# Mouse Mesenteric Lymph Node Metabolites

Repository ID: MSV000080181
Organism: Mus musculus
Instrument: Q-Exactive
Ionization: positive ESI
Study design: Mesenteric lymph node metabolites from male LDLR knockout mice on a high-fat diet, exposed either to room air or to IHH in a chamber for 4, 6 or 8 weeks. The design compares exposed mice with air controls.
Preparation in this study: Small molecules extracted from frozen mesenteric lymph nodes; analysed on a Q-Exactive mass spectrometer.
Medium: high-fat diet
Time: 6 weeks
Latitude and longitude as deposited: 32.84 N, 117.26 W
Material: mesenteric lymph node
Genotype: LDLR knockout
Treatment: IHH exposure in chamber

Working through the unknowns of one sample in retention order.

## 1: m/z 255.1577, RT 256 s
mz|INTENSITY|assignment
57.0703|9|C4H9+
109.1013|17|C8H13+
139.0755|17|C8H11O2+
149.1345|11|
151.1501|11|
167.1454|8|
195.1383|100|C12H19O2+ (loss of C2H4O2)
196.1418|13|
232.9276|7|
255.1583|12|precursor
-> Ion C14H23O4+, likely [M+H]+ of C14H22O4; structure open. This scan alone may not settle the call. (p = 0.78)

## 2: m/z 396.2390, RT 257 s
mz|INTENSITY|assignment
57.0704|44|C4H9+
67.0551|20|C5H7+
109.1024|21|C8H13+
127.1120|52|C8H15O+
135.1171|33|C10H15+
167.1434|26|C11H19O+
169.1248|18|
279.2310|100|
280.2345|28|
361.2035|30|C18H33O5S+ (loss of H2O + NH3)
-> Ion C18H38NO6S+, likely [M+NH4]+ of C18H34O6S; structure open. This scan alone may not settle the call. (p = 0.71)

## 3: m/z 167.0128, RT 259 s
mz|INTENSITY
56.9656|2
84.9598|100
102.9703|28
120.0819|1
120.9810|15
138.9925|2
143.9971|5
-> Reads as inorganic or metal-containing ion. (p = 0.80)
